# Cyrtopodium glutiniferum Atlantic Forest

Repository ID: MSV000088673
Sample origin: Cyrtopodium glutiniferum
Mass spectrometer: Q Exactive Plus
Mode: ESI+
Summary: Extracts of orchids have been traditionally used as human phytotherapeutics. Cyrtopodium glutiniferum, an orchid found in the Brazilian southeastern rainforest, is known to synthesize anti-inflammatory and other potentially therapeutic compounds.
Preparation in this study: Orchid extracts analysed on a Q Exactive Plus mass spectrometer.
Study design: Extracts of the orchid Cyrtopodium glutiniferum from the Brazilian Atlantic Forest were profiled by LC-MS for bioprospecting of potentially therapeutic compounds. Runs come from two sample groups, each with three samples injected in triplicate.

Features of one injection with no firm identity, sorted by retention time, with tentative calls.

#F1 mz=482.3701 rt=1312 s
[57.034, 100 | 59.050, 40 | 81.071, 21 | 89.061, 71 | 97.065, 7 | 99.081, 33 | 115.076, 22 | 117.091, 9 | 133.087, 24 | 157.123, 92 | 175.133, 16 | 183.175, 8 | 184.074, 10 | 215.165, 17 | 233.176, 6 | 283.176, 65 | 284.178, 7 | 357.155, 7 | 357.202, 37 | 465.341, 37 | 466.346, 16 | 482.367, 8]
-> Ion C24H52NO8+, likely [M+NH4]+ of C24H48O8; structure open.
Peak formulas, by exact mass: 57.034 C3H5O+; 59.050 C3H7O+; 81.071 C6H9+; 89.061 C4H9O2+; 97.065 C6H9O+; 99.081 C6H11O+; 115.076 C6H11O2+; 117.091 C6H13O2+; 133.087 C6H13O3+; 157.123 C9H17O2+; 175.133 C9H19O3+; 183.175 C12H23O+; 184.074 C9H12O4+•; 215.165 C12H23O3+; 233.176 C12H25O4+; 482.367 precursor

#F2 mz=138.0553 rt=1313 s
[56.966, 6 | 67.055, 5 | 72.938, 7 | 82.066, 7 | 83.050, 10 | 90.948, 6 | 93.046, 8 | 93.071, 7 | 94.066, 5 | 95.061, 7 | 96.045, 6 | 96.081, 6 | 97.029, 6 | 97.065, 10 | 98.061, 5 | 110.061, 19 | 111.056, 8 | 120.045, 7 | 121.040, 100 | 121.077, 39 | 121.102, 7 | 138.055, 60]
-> Tentative composition C7H8NO2+. Some main peaks are unassigned, so the spectrum may be mixed.

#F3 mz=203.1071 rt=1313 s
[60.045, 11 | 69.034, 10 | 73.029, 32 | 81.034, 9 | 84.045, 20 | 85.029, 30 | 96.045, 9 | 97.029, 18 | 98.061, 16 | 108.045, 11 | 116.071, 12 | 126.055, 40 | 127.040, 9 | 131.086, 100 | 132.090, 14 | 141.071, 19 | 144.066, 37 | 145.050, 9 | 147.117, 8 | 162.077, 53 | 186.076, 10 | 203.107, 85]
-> Tentative composition C13H15O2+. The call may need more than this one scan.

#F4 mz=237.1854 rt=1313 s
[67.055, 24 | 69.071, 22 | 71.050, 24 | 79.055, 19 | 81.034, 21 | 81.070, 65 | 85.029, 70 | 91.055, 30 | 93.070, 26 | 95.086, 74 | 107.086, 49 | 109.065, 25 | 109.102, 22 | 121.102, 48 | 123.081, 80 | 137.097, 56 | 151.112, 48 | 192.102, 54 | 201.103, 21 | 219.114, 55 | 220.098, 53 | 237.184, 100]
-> Ion C15H25O2+, likely [M+H]+ of C15H24O2; structure open.
Peak formulas, by exact mass: 67.055 C5H7+; 69.071 C5H9+; 71.050 C4H7O+; 79.055 C6H7+; 81.034 C5H5O+; 81.070 C6H9+; 85.029 C4H5O2+; 91.055 C7H7+; 93.070 C7H9+; 95.086 C7H11+; 107.086 C8H11+; 109.065 C7H9O+; 109.102 C8H13+; 121.102 C9H13+; 123.081 C8H11O+; 137.097 C9H13O+; 151.112 C10H15O+ (C5H10O lost); 237.184 precursor

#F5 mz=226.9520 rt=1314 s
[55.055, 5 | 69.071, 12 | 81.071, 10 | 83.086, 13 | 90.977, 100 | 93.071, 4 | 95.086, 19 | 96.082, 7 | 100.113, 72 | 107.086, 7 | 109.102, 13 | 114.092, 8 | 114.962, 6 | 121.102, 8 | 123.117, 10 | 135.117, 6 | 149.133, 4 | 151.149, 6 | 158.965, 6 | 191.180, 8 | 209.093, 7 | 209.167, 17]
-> Reads as salt cluster ion (C3H3O6Na4+).

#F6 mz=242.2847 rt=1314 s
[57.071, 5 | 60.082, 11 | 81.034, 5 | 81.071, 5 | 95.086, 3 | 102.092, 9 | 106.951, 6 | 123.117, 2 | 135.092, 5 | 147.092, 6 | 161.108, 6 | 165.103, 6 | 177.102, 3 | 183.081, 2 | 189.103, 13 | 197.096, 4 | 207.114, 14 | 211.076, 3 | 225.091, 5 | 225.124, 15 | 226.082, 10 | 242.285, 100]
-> Tentative composition C16H36N+.

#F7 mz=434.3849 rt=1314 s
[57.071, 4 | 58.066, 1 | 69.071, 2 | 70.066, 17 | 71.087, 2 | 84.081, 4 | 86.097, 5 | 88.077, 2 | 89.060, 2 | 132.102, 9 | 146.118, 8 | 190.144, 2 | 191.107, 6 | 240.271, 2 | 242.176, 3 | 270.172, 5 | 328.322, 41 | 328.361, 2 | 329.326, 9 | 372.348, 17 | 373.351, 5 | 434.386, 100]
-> Ion C24H52NO5+, likely [M+H]+ of C24H51NO5; structure open.
Peak formulas, by exact mass: 57.071 C4H9+; 70.066 C4H8N+; 71.087 C5H11+; 84.081 C5H10N+; 86.097 C5H12N+; 88.077 C4H10NO+; 132.102 C6H14NO2+; 146.118 C7H16NO2+; 190.144 C9H20NO3+; 240.271 C16H34N+; 328.322 C20H42NO2+; 434.386 precursor
Ranked candidates for C24H51NO5 [M+H]+: 0.22 CCCCCCCCCCCCCCN(CCOCCO)CCOCCOCCO (in silico); 0.78 not listed

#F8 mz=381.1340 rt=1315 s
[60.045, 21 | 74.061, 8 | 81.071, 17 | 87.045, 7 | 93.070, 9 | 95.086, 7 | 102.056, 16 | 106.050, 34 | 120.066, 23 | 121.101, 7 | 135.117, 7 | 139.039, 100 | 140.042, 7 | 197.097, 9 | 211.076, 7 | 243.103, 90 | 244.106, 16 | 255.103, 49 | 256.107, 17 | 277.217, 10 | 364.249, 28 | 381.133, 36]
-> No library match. No confident formula. Fragments with one fitting formula: 139.039 C7H7O3+, 135.117 C10H15+, 120.066 C4H10NO3+, 106.050 C3H8NO3+, 102.056 C4H8NO2+, 95.086 C7H11+, 93.070 C7H9+, 87.045 C4H7O2+, 81.071 C6H9+, 74.061 C3H8NO+, 60.045 C2H6NO+.
